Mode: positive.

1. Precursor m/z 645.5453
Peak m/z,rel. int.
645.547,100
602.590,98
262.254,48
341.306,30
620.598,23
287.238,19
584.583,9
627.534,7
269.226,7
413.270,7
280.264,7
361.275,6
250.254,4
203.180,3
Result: Tentative composition C41H73O5+. Some main peaks are unassigned, so the spectrum may be mixed. RT = 483 s

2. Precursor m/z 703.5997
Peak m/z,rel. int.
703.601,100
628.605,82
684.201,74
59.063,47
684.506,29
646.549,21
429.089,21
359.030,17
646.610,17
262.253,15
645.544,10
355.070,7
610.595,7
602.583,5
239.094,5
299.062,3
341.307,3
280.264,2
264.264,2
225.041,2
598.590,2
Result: Ion formula C43H79N2O5+; adduct and structure open. Another ion of the same compound would help confirm this. RT = 484 s

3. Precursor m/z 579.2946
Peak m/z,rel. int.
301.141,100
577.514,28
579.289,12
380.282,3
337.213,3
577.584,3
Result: Ion formula C32H44NaO8+; adduct and structure open. A better scan would help confirm this. Estimated probability 0.96. RT = 480 s.
Peak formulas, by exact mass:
301.141 = C16H22NaO4+
579.289 = precursor

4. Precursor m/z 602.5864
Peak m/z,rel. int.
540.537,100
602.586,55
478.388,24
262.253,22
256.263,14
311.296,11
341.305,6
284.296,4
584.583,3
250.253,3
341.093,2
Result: Tentative composition C40H76NO2+. A better scan would help confirm this. Some main peaks are unassigned, so the spectrum may be mixed. RT = 485 s

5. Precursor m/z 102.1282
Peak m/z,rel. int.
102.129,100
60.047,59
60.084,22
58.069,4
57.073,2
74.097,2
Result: Tentative composition C6H16N+. RT = 482 s

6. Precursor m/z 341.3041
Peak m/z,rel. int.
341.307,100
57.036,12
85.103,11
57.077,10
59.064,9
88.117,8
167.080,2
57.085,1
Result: Tentative composition C21H41O3+. A better scan would help confirm this. RT = 484 s

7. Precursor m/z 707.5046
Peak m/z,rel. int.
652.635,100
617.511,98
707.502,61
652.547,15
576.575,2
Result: Tentative composition C43H72KO5+. Another ion of the same compound would help confirm this. RT = 478 s

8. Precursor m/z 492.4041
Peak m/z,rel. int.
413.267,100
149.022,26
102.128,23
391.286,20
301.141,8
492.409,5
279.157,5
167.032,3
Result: Tentative composition C30H54NO4+. A better scan would help confirm this. Some main peaks are unassigned, so the spectrum may be mixed. RT = 483 s

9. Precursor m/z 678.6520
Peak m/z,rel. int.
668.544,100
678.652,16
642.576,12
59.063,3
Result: Reads as inorganic or metal-containing ion. Estimated probability 0.80. RT = 485 s

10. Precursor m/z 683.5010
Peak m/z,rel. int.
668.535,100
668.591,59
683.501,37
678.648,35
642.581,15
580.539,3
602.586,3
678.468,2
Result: Reads as inorganic or metal-containing ion. Estimated probability 0.80. RT = 485 s

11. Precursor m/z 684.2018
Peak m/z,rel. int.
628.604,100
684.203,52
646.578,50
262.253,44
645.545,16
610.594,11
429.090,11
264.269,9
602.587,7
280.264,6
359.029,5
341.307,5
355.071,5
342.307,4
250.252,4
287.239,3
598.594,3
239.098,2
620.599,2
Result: Reads as siloxane background ion. A better scan would help confirm this. Estimated probability 0.93. RT = 484 s

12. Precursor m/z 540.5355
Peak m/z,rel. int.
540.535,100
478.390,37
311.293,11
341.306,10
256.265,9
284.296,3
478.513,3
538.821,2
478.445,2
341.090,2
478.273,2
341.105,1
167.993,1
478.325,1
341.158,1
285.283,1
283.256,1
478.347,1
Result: Tentative composition C34H70NO3+. RT = 484 s

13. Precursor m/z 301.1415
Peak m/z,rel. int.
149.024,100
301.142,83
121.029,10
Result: [M+Na]+ of C16H22O4; a weak lead is Dibutyl phthalate, CCCCOC(=O)c1ccccc1C(=O)OCCCC or something close to it. Likely class: Benzene and substituted derivatives. A better scan would help confirm this. Estimated probability 0.63. RT = 482 s.
Structure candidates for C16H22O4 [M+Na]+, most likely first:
Dibutyl phthalate, CCCCOC(=O)c1ccccc1C(=O)OCCCC, p=0.63
Diisobutyl phthalate, CC(C)COC(=O)c1ccccc1C(=O)OCC(C)C, p=0.10
Dibutyl terephthalate, CCCCOC(=O)c1ccc(C(=O)OCCCC)cc1, p=0.07
none of these, p=0.20
Peak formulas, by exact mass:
121.029 = C7H5O2+
149.024 = C8H5O3+
301.142 = precursor

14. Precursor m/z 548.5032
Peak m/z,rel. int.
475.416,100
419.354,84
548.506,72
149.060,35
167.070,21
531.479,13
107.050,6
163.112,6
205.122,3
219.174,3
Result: [M+NH4]+ of C35H62O3; probably Irganox 1076, CCCCCCCCCCCCCCCCCCOC(=O)CCc1cc(C(C)(C)C)c(O)c(C(C)(C)C)c1 or a near isomer. Likely class: Fatty Acyls. Estimated probability 0.77. RT = 488 s.
Structure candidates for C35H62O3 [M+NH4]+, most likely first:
Irganox 1076, CCCCCCCCCCCCCCCCCCOC(=O)CCc1cc(C(C)(C)C)c(O)c(C(C)(C)C)c1, p=0.77
octadecyl 3-(2,3-ditert-butyl-4-hydroxyphenyl)propanoate, CCCCCCCCCCCCCCCCCCOC(=O)CCc1ccc(O)c(C(C)(C)C)c1C(C)(C)C, p=0.03
none of these, p=0.20
Peak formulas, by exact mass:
107.050 = C7H7O+
149.060 = C9H9O2+
163.112 = C11H15O+
167.070 = C9H11O3+
419.354 = C27H47O3+
475.416 = C31H55O3+ loss of C4H11N
531.479 = C35H63O3+ loss of NH3
548.506 = precursor

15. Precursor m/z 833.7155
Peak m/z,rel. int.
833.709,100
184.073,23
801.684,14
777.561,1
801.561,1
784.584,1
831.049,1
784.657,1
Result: Tentative composition C47H98N2O7P+. A better scan would help confirm this. Estimated probability 0.77. RT = 473 s.
Peak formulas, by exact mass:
184.073 = C9H12O4+•
801.684 = C46H94N2O6P+ loss of CH4O
833.709 = precursor

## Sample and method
Species: Mus musculus
Sample metadata: material: retinal tissue; genotype: Abca1/Abcg1 double knockout, rod specific; time: 1 year old
Title: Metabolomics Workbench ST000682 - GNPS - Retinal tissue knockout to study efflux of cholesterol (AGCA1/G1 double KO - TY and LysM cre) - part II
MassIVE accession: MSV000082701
